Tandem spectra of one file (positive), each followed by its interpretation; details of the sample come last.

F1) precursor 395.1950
174.0912;17 C11H12NO+|186.0912;4 C12H12NO+|212.0937;7 C13H12N2O+•|224.1279;4 C12H18NO3+|227.1177;54 C14H15N2O+|251.1171;4 C16H15N2O+|279.1489;5 C18H19N2O+|281.1645;32 C18H21N2O+|309.1223;3 C18H17N2O3+ loss of C5H10O|380.1727;10 C22H24N2O4+•|381.1804;27 C22H25N2O4+ loss of CH2|382.1873;4|393.1815;5|395.1964;100 C23H27N2O4+ precursor
Identity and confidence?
C23H27N2O4+; most likely C23H26N2O4 as [M+H]+. No structure assigned. It comes off at 18.3 min.

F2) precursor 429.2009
75.0443;13 C3H7O2+|115.0390;16 C5H7O3+|129.0546;14 C6H9O3+|200.0932;13|214.1096;16 C13H14N2O+•|238.1435;100 C13H20NO3+|243.1125;12 C14H15N2O2+|367.2011;15 C22H27N2O3+ loss of CH2O3|383.1964;17 C22H27N2O4+ loss of CH2O2|397.2123;43|398.2201;35|399.1853;11|413.2071;33|414.2151;14
Which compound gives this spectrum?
C23H29N2O6+; most likely C23H28N2O6 as [M+H]+. No structure assigned. It comes off at 18.4 min.

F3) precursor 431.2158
75.0443;14 C3H7O2+|115.0390;13 C5H7O3+|129.0544;15 C6H9O3+|214.1096;13 C13H14N2O+•|238.1436;83 C13H20NO3+|239.1473;16|367.2007;14 C22H27N2O3+ loss of CH2O2 + H2O|383.1960;13 C22H27N2O4+ loss of CH4O2|397.2120;30|398.2188;35|399.2246;13|413.2074;24 C23H29N2O5+ loss of H2O|414.2124;16|431.2162;100 C23H31N2O6+ precursor
Identity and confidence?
[M+H]+ of C23H30N2O6; a weak lead is CCC1CN2CCC3(OO)C(=Nc4cccc(OC)c43)C2CC1C(=COC)C(=O)OC or something close to it. Class: Corynanthean-type alkaloids. It comes off at 18.4 min.
Possible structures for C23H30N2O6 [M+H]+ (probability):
CCC1CN2CCC3(OO)C(=Nc4cccc(OC)c43)C2CC1C(=COC)C(=O)OC (0.17)
not listed (0.83)

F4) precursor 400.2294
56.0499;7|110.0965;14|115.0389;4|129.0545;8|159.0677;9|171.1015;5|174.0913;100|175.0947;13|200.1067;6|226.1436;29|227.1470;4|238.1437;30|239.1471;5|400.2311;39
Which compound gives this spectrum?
By mass alone: 110.0965 C7H12N+, 56.0499 C3H6N+. It comes off at 18.4 min.

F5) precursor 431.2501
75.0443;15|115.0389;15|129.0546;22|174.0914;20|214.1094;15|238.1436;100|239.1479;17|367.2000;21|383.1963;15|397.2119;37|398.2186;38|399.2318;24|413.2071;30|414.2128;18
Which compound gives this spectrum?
By mass alone: 115.0389 C5H7O3+, 75.0443 C3H7O2+. It comes off at 18.4 min.

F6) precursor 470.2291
75.0444;9 C3H7O2+|115.0390;13 C5H7O3+|129.0546;10 C6H9O3+|190.0864;5 C11H12NO2+|200.0927;4 C9H14NO4+|214.1100;9|238.1436;100 C13H20NO3+|239.1470;16|383.1969;8 C22H27N2O4+ loss of C3H5NO2|397.2119;20 C23H29N2O4+ loss of C2H3NO2|398.2197;28 C23H30N2O4+•|414.2140;14 C23H30N2O5+•|415.2220;5 C23H31N2O5+ loss of C2HNO|470.2298;9 C25H32N3O6+ precursor
What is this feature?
Tentative composition C25H32N3O6+. It comes off at 18.5 min.

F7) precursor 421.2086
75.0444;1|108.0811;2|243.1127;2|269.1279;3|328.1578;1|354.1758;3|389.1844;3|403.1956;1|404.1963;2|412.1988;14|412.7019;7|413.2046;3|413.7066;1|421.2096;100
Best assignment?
Ion formula C23H30N2NaO4+; adduct and structure open. This ion alone may not settle the call. It comes off at 18.5 min.

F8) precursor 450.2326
55.0546;4 C4H7+|83.0494;9 C5H7O+|101.0598;3|111.0442;17 C6H7O2+|127.0753;4 C7H11O2+|129.0544;4|155.0701;100 C8H11O3+|156.0735;10|173.0808;22 C8H13O4+|217.1069;14 C10H17O5+|389.1813;8 C18H29O9+ loss of C2H7NO|433.2068;86 C20H33O10+ loss of NH3|434.2101;20|435.2112;3
What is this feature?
[M+NH4]+ of C20H32O10, probably 1,4,7,14,17,20-hexaoxacyclohexacosane-8,13,21,26-tetrone, O=C1CCCCC(=O)OCCOCCOC(=O)CCCCC(=O)OCCOCCO1. Class: Carboxylic acids and derivatives. It comes off at 18.5 min.
Possible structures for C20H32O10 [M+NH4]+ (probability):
1,4,7,14,17,20-hexaoxacyclohexacosane-8,13,21,26-tetrone, O=C1CCCCC(=O)OCCOCCOC(=O)CCCCC(=O)OCCOCCO1 (0.74)
not listed (0.26)

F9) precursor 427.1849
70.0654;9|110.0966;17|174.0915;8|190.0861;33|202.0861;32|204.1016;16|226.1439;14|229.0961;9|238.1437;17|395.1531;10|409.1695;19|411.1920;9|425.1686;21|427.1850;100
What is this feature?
By mass alone: 110.0966 C7H12N+, 70.0654 C4H8N+. It comes off at 18.5 min.

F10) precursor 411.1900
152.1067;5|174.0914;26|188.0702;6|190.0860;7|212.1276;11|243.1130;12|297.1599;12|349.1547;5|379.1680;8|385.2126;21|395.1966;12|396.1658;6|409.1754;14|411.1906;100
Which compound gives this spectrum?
Unknown. It comes off at 18.5 min.

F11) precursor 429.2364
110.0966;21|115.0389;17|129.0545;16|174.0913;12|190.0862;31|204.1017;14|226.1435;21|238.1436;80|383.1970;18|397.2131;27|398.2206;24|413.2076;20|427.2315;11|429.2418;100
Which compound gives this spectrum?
By mass alone: 115.0389 C5H7O3+, 110.0966 C7H12N+. It comes off at 18.5 min.

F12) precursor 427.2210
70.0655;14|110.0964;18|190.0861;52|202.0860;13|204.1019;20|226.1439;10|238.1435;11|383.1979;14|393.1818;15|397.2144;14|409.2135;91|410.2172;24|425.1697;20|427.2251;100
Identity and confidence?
By mass alone: 110.0964 C7H12N+, 70.0655 C4H8N+. Candidate ion formulas, none certain: C24H31N2O5+, score 0.48. It comes off at 18.5 min.

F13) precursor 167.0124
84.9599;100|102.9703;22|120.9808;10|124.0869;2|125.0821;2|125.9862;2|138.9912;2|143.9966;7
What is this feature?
Likely inorganic or metal-containing ion. It comes off at 18.5 min.

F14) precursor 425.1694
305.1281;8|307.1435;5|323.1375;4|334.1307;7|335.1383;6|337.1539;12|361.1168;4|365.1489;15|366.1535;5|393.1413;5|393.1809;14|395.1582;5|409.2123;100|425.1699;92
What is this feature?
C23H25N2O6+; most likely C23H24N2O6 as [M+H]+. No structure assigned. It comes off at 18.6 min.

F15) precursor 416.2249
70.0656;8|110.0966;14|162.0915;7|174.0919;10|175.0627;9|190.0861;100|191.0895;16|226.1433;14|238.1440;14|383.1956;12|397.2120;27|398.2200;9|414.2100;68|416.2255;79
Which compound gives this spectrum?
[M+H]+ of C23H30N2O5: 7-Hydroxymitragynine, CCC1CN2CCC3(O)C(=Nc4cccc(OC)c43)C2CC1C(=COC)C(=O)OC, or an isomer much like it. What was isolated is the M+1 isotope of that ion. It comes off at 18.6 min.

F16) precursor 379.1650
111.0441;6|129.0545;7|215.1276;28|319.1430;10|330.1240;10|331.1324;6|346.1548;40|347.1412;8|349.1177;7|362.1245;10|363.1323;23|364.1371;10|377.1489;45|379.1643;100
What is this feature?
Ion formula C22H23N2O4+; adduct and structure open. May be an in-source fragment. It comes off at 18.6 min.

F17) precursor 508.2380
83.0493;4|101.0599;4|111.0441;12 C6H7O2+|129.0549;4|155.0701;25 C8H11O3+|156.0735;2|173.0807;100 C8H13O4+|174.0842;10|217.1075;6 C10H17O5+|345.1539;27 C16H25O8+|346.1578;4|473.2013;10 C22H33O11+ loss of H2O + NH3|474.2050;3
Identity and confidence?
C22H38NO12+; most likely C22H34O12 as [M+NH4]+. No structure assigned. Class: Carboxylic acids and derivatives. It comes off at 18.6 min.
Possible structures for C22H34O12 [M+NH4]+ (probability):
O=C(O)CCCCC(=O)OCCOC(=O)CCCCC(=O)OCCOC(=O)CCCCC(=O)O (in silico) (0.19)
bis[2-[2-(4-oxobutanoyloxy)ethoxy]ethyl] hexanedioate, O=CCCC(=O)OCCOCCOC(=O)CCCCC(=O)OCCOCCOC(=O)CCC=O (0.03)
not listed (0.78)

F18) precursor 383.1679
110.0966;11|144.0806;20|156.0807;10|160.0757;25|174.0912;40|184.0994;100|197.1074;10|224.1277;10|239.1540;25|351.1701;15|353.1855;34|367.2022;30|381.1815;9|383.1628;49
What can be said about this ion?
Ion formula C17H28NaO8+; adduct and structure open. This ion alone may not settle the call. Some main peaks are unassigned, so the spectrum may be mixed. It comes off at 18.6 min.

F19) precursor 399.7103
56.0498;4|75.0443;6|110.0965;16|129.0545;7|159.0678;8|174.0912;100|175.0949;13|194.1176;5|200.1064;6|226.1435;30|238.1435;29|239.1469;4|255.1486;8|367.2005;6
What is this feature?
By mass alone: 110.0965 C7H12N+, 75.0443 C3H7O2+. It comes off at 18.7 min.

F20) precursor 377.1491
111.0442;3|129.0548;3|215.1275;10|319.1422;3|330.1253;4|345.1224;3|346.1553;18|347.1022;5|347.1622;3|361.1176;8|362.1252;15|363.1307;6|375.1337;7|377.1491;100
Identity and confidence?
Neutral losses: CH4O to 345.1224. It comes off at 18.7 min.

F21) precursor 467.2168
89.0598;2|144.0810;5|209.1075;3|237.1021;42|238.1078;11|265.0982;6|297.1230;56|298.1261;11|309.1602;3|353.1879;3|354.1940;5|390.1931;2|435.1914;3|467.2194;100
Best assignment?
By mass alone: 144.0810 C10H10N+. Candidate ion formulas, none certain: C26H31N2O6+, score 0.46. It comes off at 18.7 min.

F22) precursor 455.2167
267.1121;3 C16H15N2O2+|285.1241;2 C16H17N2O3+|364.1424;2|375.1349;3 C22H19N2O4+ loss of C3H12O2|377.1486;2 C22H21N2O4+ loss of C3H10O2|389.1489;3 C23H21N2O4+ loss of C2H10O2|390.1519;2|405.1804;19 C24H25N2O4+ loss of CH6O2|406.1830;6|407.1602;3 C23H23N2O5+ loss of C2H8O|413.2670;3|437.2078;37 C25H29N2O5+ loss of H2O|438.2102;11|455.2188;100 C25H31N2O6+ precursor
Best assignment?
[M+H]+ of C25H30N2O6, probably beta-Funaltrexamine, COC(=O)C=CC(=O)NC1CCC2(O)C3Cc4ccc(O)c5c4C2(CCN3CC2CC2)C1O5. It comes off at 18.7 min.
Possible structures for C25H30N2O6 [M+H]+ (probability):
beta-Funaltrexamine, COC(=O)C=CC(=O)NC1CCC2(O)C3Cc4ccc(O)c5c4C2(CCN3CC2CC2)C1O5 (0.72)
not listed (0.28)

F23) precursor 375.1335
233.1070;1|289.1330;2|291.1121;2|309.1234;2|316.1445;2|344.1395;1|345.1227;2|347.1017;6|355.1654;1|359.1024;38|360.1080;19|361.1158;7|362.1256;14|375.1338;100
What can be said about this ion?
Neutral losses: C2H4 to 347.1017. Candidate ion formulas, none certain: C18H25NaO5P+, score 0.09. It comes off at 18.8 min.

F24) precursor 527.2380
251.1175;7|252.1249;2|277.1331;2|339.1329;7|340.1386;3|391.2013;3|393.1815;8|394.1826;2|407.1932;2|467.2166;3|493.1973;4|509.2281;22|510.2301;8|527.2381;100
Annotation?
Neutral losses: H2O to 509.2281, C2H4O2 to 467.2166. It comes off at 18.8 min.

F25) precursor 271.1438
174.0913;10 C11H12NO+ loss of C5H7NO|189.1021;2 C11H13N2O+ loss of C5H6O|199.0861;9 C12H11N2O+ loss of C4H8O|200.0705;5 C12H10NO2+ loss of C4H9N|201.1016;8 C12H13N2O+ loss of C4H6O|214.0728;2|215.0817;2 C12H11N2O2+ loss of C4H8|216.0890;5 C12H12N2O2+•|217.0970;4 C12H13N2O2+ loss of C4H6|226.1228;4 C15H16NO+ loss of CH3NO|229.0971;38 C13H13N2O2+ loss of C3H6|230.0999;6|243.1495;4 C15H19N2O+ loss of CO|271.1440;100 C16H19N2O2+ precursor
Identity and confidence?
C16H19N2O2+; most likely C16H18N2O2 as [M+H]+. No structure assigned. Class: Indoles and derivatives. It comes off at 18.8 min.

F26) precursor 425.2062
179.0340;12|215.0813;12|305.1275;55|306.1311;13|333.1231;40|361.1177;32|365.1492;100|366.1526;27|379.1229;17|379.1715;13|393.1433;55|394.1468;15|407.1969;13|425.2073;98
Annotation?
C24H29N2O5+; most likely C24H28N2O5 as [M+H]+. No structure assigned. It comes off at 18.8 min.

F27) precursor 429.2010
110.0965;97 C7H12N+|160.0751;44 C10H10NO+|190.0864;95 C11H12NO2+|226.1437;88 C12H20NO3+|238.1435;100 C13H20NO3+|266.1024;56 C13H16NO5+|295.1442;39 C18H19N2O2+|308.1134;38 C15H18NO6+|325.1552;40 C19H21N2O3+|353.1491;46 C20H21N2O4+ loss of C3H8O2|353.1869;40 C21H25N2O3+ loss of C2H4O3|397.1691;41|413.2064;36|427.1892;86
Best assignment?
Tentative composition C23H29N2O6+. It comes off at 18.9 min.

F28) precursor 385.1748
69.0703;19 C5H9+|111.0443;19 C6H7O2+|129.0545;12 C6H9O3+|155.0701;28 C8H11O3+|160.0755;30 C10H10NO+|173.0805;63 C8H13O4+|174.0911;19 C11H12NO+|202.0862;78 C12H12NO2+|283.1448;17 C17H19N2O2+|353.1491;39 C20H21N2O4+ loss of CH4O|354.1516;12|371.1598;19 C20H23N2O5+ loss of CH2|383.1970;16|385.1740;100 C21H25N2O5+ precursor
What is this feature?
Tentative composition C21H25N2O5+. It comes off at 18.9 min.

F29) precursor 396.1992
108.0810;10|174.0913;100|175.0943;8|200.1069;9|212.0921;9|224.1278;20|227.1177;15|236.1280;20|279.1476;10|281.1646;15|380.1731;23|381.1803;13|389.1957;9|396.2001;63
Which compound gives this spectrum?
C23H27N2O4+; most likely C23H26N2O4 as [M+H]+. No structure assigned. What was isolated is the M+1 isotope of that ion. It comes off at 18.9 min.

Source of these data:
Organism or sample type: Mitragyna speciosa
Mass spectrometer: Q Exactive Plus
Material: leaf
Strain: red vein
Method: positive mode, Q Exactive Plus
Project: Mitragyna speciosa alkaloid fraction from MeOH crude extract
MassIVE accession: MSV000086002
